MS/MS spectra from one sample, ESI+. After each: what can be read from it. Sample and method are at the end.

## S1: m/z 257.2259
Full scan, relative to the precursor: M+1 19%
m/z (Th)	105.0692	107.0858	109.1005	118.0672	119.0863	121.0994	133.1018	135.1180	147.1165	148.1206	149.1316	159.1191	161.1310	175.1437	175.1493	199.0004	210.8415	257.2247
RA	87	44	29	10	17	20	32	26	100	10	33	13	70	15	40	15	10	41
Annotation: Ion formula probably C19H29+. Eluted at 7.7 min. Collision energy 15.

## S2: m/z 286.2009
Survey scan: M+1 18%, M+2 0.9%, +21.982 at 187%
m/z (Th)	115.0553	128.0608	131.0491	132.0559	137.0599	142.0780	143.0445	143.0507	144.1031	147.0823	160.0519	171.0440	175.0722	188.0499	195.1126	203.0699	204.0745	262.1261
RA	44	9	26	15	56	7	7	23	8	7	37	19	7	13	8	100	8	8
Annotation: Low-mass fragments fit 144.1031 C7H14NO2+. Eluted at 6.1 min. Collision energy 15.

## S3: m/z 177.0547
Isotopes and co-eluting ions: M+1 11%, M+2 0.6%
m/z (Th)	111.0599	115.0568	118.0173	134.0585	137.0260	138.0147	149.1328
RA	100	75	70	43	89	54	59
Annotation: Composition C10H9O3+; not identified further. Possibly formed in the source. Some main peaks are unassigned, so the spectrum may be mixed. Eluted at 6.7 min. Collision energy 15.

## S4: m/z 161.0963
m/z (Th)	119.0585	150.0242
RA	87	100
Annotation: Ion formula probably C11H13O+. A better scan would help confirm this. Some main peaks are unassigned, so the spectrum may be mixed. The spectrum may be mixed. Eluted at 8.5 min. Collision energy 15.

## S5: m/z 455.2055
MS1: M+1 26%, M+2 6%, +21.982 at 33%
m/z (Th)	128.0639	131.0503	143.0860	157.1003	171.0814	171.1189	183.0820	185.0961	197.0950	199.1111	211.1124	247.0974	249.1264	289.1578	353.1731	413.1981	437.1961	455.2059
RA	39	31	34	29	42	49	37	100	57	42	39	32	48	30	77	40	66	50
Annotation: Losses from the precursor: H2O to 437.1961, C2H2O to 413.1981. Low-mass fragments fit 143.0860 C11H11+. Eluted at 6.9 min. Collision energy 15.

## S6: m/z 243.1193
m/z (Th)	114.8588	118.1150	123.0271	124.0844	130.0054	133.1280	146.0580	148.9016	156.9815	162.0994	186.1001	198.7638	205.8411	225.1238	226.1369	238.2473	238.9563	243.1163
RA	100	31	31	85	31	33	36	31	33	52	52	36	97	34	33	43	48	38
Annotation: Unassigned. The spectrum may be mixed. Eluted at 10.5 min. Collision energy 15.

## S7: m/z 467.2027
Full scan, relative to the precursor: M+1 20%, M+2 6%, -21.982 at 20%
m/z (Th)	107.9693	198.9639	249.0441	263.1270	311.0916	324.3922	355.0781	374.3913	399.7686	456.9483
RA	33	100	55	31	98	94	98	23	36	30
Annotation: Formula candidates: C18H37NaO10P+ 0.10. Eluted at 12.6 min. Collision energy 15.

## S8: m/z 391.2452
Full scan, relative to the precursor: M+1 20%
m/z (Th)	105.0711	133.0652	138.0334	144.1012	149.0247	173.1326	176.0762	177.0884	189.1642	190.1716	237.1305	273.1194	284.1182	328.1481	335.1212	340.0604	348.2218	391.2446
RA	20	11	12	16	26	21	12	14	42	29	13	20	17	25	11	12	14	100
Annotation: Low-mass fragments fit 173.1326 C13H17+, 105.0711 C8H9+. Eluted at 7.5 min. Collision energy 15.

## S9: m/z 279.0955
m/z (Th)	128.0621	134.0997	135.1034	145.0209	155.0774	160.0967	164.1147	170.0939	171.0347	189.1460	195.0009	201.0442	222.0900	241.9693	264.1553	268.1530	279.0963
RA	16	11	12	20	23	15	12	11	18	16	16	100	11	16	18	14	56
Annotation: Ion formula probably C18H16OP+. Some main peaks are unassigned, so the spectrum may be mixed. The spectrum may be mixed. Eluted at 12.2 min. Collision energy 15.

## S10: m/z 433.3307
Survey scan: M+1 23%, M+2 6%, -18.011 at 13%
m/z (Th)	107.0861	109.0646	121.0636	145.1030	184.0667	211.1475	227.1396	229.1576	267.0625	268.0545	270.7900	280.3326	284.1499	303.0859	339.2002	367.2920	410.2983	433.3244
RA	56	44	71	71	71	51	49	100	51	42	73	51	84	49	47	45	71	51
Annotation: Fragment formulas: 229.1576 C16H21O+, 211.1475 C16H19+, 121.0636 C8H9O+, 109.0646 C7H9O+, 107.0861 C8H11+. Ion formula probably C27H45O4+. Some main peaks are unassigned, so the spectrum may be mixed. Eluted at 7.7 min. Collision energy 15.

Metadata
Mass spectrometer: Waters SYNAPT G2-S
